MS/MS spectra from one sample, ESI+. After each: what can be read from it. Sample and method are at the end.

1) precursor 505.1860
431.1122 62 C25H19O7+ (C4H10O lost)
399.1428 37 C22H23O7+
389.1015 100 C23H17O6+
361.1064 30 C22H17O5+
325.0706 13 C18H13O6+
297.0757 8 C17H13O5+
283.0598 62 C16H11O5+
269.0804 48 C16H13O4+
267.0653 23 C16H11O4+
251.0703 9 C16H11O3+
243.0648 8 C14H11O4+
227.0706 28 C14H11O3+
195.0032 12
163.0395 18 C9H7O3+
137.0596 11 C8H9O2+
137.0237 32 C7H5O3+
121.0286 24 C7H5O2+
107.0496 89 C7H7O+
What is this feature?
Ion formula probably C29H29O8+. Confidence 0.58. Eluted at 393 s.
Structure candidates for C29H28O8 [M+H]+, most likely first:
- COC(=O)CC(c1ccc(OC(C)C)c(OC)c1)c1c(O)ccc2c(=O)c(-c3ccc(O)cc3)coc12 0.04
- COC(=O)CC(c1ccc(OC)c(OC(C)C)c1)c1c(O)ccc2c(=O)c(-c3ccc(O)cc3)coc12 0.04
- C=CCCCCOC(=O)Oc1ccc(OC(=O)c2ccc(C(=O)Oc3ccc(OC)cc3)cc2C)cc1 0.03
- none of these 0.89

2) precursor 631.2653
631.2667 7 C35H39N2O9+ precursor
515.1710 8 C30H27O8+
455.2180 9 C25H31N2O6+
367.1186 4 C21H19O6+
341.1383 8 C20H21O5+
331.1654 12 C18H23N2O4+
314.1390 12 C18H20NO4+
309.1123 8 C19H17O4+
291.1340 13 C15H19N2O4+
281.1176 4
277.0855 8 C18H13O3+
217.0860 18 C13H13O3+
189.0546 16 C11H9O3+
177.0546 100 C10H9O3+
145.0283 6 C9H5O2+
72.0815 6 C4H10N+
Best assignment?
Ion formula probably C35H39N2O9+. Confidence 0.63. Eluted at 408 s.

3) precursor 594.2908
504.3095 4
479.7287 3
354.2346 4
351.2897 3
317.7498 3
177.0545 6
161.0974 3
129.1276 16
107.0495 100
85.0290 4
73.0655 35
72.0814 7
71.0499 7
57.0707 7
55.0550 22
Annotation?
Candidate ion formulas, none certain: C30H44NO11+ 0.53. Under C30H44NO11+: peaks explained: 177.0545 C10H9O3+, 129.1276 C8H17O+, 107.0495 C7H7O+, 85.0290 C4H5O2+, 73.0655 C4H9O+, 71.0499 C4H7O+, 57.0707 C4H9+, 55.0550 C4H7+. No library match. Eluted at 425 s.

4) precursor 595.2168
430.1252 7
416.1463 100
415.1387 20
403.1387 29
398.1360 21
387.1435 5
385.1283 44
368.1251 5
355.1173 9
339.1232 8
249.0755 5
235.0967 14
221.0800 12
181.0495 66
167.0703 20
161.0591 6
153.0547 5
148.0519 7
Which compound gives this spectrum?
Candidate ion formulas, none certain: C32H35O11+ 0.57. Top candidate: [M+H]+ of C32H34O11. Under C32H35O11+: fragment formulas: 415.1387 C22H23O8+, 403.1387 C21H23O8+, 387.1435 C21H23O7+, 385.1283 C21H21O7+, 355.1173 C20H19O6+, 339.1232 C20H19O5+, 249.0755 C13H13O5+, 235.0967 C13H15O4+, 221.0800 C12H13O4+, 181.0495 C9H9O4+, 167.0703 C9H11O3+, 161.0591 C10H9O2+, 153.0547 C8H9O3+. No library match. Eluted at 378 s.

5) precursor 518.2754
355.1175 5
337.1062 4
325.1059 8
305.0795 4
264.1230 8 C14H18NO4+
201.0547 13 C12H9O3+
197.0808 4 C10H13O4+
179.0703 67 C10H11O3+
177.0547 100 C10H9O3+
175.0392 4 C10H7O3+
151.0758 4
147.0440 26 C9H7O2+
145.0287 6 C9H5O2+
137.0597 15 C8H9O2+
What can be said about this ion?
Ion formula probably C28H40NO8+. Confidence 0.83. Eluted at 386 s.

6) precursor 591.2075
554.0851 6
443.7374 6
399.1447 10 C22H23O7+
357.1331 41 C20H21O6+
343.0812 6 C18H15O7+
325.0702 61 C18H13O6+
313.2760 5
301.0696 10 C16H13O6+
297.0749 6 C17H13O5+
283.0600 100 C16H11O5+
255.0658 8 C15H11O4+
237.1117 42 C13H17O4+
231.8416 5
181.0490 23 C9H9O4+
163.0390 57 C9H7O3+
147.0442 11 C9H7O2+
137.0231 21 C7H5O3+
81.0705 5 C6H9+
Which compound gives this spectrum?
Ion C29H35O13+, likely [M+H]+ of C29H34O13; structure open. Confidence 0.73. Eluted at 406 s.

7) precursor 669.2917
669.2900 86 C36H45O12+ precursor
639.2811 8 C35H43O11+ (CH2O lost)
417.1544 58 C22H25O8+
387.1443 39 C21H23O7+
385.1277 96 C21H21O7+
357.1331 25 C20H21O6+
235.0961 30 C13H15O4+
233.0806 30 C13H13O4+
205.0864 13 C12H13O3+
197.0810 15 C10H13O4+
181.0495 60 C9H9O4+
179.0702 100 C10H11O3+
173.0601 21 C11H9O2+
167.0702 99 C9H11O3+
151.0760 7 C9H11O2+
147.0438 60 C9H7O2+
137.0598 68 C8H9O2+
119.0494 8 C8H7O+
Annotation?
Ion formula probably C36H45O12+. Confidence 0.51. Eluted at 378 s.

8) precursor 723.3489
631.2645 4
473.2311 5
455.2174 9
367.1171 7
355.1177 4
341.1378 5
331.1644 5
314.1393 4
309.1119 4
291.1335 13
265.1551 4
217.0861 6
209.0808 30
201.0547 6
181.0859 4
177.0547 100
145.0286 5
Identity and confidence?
Candidate ion formulas, none certain: C39H51N2O11+ 0.09. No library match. Eluted at 410 s.

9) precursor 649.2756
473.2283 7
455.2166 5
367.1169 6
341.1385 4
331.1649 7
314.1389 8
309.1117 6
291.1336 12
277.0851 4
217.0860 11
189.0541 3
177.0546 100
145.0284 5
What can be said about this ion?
Candidate ion formulas, none certain: C35H41N2O10+ 0.27. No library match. Eluted at 409 s.

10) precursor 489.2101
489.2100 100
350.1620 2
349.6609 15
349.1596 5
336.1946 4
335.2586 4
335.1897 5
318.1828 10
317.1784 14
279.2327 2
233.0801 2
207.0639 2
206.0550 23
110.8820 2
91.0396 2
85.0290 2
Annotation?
By mass alone: 91.0396 C3H7O3+, 85.0290 C4H5O2+. Formula: undetermined. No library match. Eluted at 407 s.

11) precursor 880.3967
417.1542 17 C22H25O8+
385.1276 6 C21H21O7+
357.1340 3
263.0912 13 C14H15O5+
233.0806 3
209.0808 100 C11H13O4+
191.0703 33 C11H11O3+
181.0859 21 C10H13O3+
181.0498 15 C9H9O4+
177.0546 19 C10H9O3+
167.0704 9 C9H11O3+
153.0908 6 C9H13O2+
149.0598 14 C9H9O2+
93.0340 5 C6H5O+
What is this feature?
Ion formula probably C43H62NO18+. Confidence 0.51. Eluted at 386 s.

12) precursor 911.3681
911.3662 100 C46H56N4NaO14+ precursor
740.2628 2
726.4528 2
721.2922 2
531.2209 3
515.2249 19
513.2139 3
501.2102 13
432.1392 4
431.1314 4
415.1357 8
337.7101 3
261.1097 4
249.0737 9
219.0631 3 C10H12NaO4+
205.0472 59 C9H10NaO4+
167.0703 4 C9H11O3+
107.0494 3 C7H7O+
Identity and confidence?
Ion formula probably C46H56N4NaO14+. Another ion of the same compound would help confirm this. Confidence 0.54. Eluted at 387 s.

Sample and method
Source: Nandina domestica
MS platform: Orbitrap Fusion
This injection: material: leaf; setting: botanical garden, adult live plants
Data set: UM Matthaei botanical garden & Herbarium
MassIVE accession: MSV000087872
